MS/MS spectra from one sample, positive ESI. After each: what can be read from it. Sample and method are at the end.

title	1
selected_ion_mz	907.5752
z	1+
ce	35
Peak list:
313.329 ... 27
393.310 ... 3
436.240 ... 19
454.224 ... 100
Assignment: Tentatively the lipid LPE 16:0 (C21H44NO7P, [2M+H]+). Another ion of the same compound would help confirm this. It comes off at 5018 s.

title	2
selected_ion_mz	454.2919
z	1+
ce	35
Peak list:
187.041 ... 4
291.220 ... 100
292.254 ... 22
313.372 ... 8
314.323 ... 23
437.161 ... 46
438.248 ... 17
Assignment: Ion formula probably C21H45NO7P+. This scan alone may not settle the call. It comes off at 5019 s.

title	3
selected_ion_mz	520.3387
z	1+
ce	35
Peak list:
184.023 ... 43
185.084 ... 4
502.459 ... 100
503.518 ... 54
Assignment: Ion formula probably C26H51NO7P+. This scan alone may not settle the call. Some main peaks are unassigned, so the spectrum may be mixed. It comes off at 5003 s.

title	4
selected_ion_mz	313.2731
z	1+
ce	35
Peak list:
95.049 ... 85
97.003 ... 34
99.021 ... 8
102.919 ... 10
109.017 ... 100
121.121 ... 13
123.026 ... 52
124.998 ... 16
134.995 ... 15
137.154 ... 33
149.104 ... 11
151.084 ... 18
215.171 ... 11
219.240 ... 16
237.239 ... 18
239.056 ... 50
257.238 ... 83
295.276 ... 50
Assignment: Ion formula probably C19H37O3+. This scan alone may not settle the call. Some main peaks are unassigned, so the spectrum may be mixed. It comes off at 5020 s.

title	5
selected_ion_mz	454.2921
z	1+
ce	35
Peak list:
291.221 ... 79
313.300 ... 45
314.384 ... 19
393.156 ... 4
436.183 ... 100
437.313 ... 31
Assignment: Ion formula probably C21H45NO7P+. Some main peaks are unassigned, so the spectrum may be mixed. It comes off at 5007 s.

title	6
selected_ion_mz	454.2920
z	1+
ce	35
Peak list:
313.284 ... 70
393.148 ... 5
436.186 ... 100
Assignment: Ion formula probably C21H45NO7P+. This scan alone may not settle the call. Some main peaks are unassigned, so the spectrum may be mixed. It comes off at 5036 s.

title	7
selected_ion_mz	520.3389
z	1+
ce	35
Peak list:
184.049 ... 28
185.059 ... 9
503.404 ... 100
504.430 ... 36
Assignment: Ion formula probably C26H51NO7P+. This scan alone may not settle the call. Some main peaks are unassigned, so the spectrum may be mixed. It comes off at 5009 s.

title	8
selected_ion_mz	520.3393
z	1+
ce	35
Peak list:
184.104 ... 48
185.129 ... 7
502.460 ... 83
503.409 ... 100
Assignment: Ion formula probably C26H51NO7P+. This scan alone may not settle the call. Some main peaks are unassigned, so the spectrum may be mixed. It comes off at 5036 s.

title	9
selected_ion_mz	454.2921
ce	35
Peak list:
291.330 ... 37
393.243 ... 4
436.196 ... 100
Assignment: Ion formula probably C21H45NO7P+. Some main peaks are unassigned, so the spectrum may be mixed. It comes off at 5002 s.

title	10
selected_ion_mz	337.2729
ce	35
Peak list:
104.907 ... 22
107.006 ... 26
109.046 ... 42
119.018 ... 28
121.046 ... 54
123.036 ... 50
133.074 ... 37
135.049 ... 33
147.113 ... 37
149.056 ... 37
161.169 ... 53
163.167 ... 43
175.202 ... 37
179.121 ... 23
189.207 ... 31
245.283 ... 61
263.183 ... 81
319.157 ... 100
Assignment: Ion formula probably C21H37O3+. This scan alone may not settle the call. Some main peaks are unassigned, so the spectrum may be mixed. It comes off at 5035 s.

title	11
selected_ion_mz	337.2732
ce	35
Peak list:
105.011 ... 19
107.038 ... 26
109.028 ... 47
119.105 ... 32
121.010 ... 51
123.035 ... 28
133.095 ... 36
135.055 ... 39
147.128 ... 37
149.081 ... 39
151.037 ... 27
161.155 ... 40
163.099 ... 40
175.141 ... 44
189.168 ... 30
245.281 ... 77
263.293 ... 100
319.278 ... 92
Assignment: Ion formula probably C21H37O3+. This scan alone may not settle the call. Some main peaks are unassigned, so the spectrum may be mixed. It comes off at 5000 s.

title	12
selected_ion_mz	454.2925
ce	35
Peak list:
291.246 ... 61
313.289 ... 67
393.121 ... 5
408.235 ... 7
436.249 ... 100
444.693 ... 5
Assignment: Ion formula probably C21H45NO7P+. It comes off at 5000 s.

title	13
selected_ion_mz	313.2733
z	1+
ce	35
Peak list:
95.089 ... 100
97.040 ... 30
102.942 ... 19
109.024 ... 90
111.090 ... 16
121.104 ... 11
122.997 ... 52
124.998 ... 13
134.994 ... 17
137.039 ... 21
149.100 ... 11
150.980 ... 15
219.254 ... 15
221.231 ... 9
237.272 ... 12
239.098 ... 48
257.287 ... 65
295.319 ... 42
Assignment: Ion formula probably C19H37O3+. This scan alone may not settle the call. Some main peaks are unassigned, so the spectrum may be mixed. It comes off at 5022 s.

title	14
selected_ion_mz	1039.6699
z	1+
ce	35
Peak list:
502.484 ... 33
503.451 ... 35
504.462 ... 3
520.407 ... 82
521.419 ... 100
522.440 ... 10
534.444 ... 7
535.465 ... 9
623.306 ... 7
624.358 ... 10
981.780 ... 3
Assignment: Ion formula probably C52H101N2O14P2+. Another ion of the same compound would help confirm this. Some main peaks are unassigned, so the spectrum may be mixed. It comes off at 4983 s.

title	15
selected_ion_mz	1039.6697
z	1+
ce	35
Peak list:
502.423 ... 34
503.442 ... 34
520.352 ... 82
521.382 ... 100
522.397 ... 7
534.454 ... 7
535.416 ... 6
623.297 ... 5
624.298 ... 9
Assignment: Ion formula probably C52H101N2O14P2+. Another ion of the same compound would help confirm this. Some main peaks are unassigned, so the spectrum may be mixed. It comes off at 4985 s.

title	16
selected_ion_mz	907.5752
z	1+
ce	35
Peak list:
313.342 ... 24
350.279 ... 4
393.301 ... 5 <C24H41O4+>
436.113 ... 16
440.453 ... 4
453.715 ... 14
454.317 ... 100 <C25H44NO6+>
514.397 ... 8
576.173 ... 3
845.605 ... 4
888.639 ... 11
889.427 ... 12
Assignment: Tentatively the lipid LPE 16:0 (C21H44NO7P, [2M+H]+). Another ion of the same compound would help confirm this. It comes off at 5018 s.

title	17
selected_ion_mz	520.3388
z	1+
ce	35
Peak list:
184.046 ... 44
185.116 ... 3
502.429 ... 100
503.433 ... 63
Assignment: Ion formula probably C26H51NO7P+. This scan alone may not settle the call. Some main peaks are unassigned, so the spectrum may be mixed. It comes off at 5005 s.

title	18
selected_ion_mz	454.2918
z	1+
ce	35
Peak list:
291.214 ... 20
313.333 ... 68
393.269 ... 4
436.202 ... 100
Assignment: Ion formula probably C21H45NO7P+. This scan alone may not settle the call. Some main peaks are unassigned, so the spectrum may be mixed. It comes off at 5004 s.

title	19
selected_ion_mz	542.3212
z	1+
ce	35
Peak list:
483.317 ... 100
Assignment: Ion formula probably C26H50NNaO7P+. Another ion of the same compound would help confirm this. It comes off at 4994 s.

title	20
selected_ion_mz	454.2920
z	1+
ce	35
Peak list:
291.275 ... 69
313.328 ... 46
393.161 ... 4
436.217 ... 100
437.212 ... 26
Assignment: Ion formula probably C21H45NO7P+. This scan alone may not settle the call. Some main peaks are unassigned, so the spectrum may be mixed. It comes off at 5009 s.

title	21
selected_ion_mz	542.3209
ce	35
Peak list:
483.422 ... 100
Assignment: Ion formula probably C26H50NNaO7P+. Another ion of the same compound would help confirm this. Some main peaks are unassigned, so the spectrum may be mixed. It comes off at 4991 s.

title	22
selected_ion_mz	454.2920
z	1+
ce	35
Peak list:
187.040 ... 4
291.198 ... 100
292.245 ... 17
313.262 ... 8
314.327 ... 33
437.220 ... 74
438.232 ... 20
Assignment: Ion formula probably C21H45NO7P+. This scan alone may not settle the call. It comes off at 5017 s.

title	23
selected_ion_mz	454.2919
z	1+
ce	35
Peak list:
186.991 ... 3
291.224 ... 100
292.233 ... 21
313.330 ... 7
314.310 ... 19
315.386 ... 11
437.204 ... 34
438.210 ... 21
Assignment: Ion formula probably C21H45NO7P+. This scan alone may not settle the call. It comes off at 5020 s.

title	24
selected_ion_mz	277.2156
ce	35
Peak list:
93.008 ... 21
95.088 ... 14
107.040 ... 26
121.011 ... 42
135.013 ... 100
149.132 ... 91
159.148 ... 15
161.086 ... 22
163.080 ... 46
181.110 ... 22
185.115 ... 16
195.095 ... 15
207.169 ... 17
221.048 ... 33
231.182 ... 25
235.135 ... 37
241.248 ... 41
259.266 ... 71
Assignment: Ion formula probably C18H29O2+. Some main peaks are unassigned, so the spectrum may be mixed. It comes off at 5001 s.

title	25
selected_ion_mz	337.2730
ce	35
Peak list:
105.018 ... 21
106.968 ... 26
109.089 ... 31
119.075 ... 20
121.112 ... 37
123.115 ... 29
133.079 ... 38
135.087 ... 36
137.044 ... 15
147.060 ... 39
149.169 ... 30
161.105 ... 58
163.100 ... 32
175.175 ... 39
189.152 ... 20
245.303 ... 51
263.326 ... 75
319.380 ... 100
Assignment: Ion formula probably C21H37O3+. This scan alone may not settle the call. Some main peaks are unassigned, so the spectrum may be mixed. It comes off at 5031 s.

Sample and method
Listed for the study as a whole: Petroselinum crispum, blank sample
MS platform: LTQ-FT (Thermo Fisher Scientific)
Run details: treatment: cultivation shelf grown; cultivar: Paramount; organism: Petroselinum crispum
Dataset: LC-MS analysis of parsley
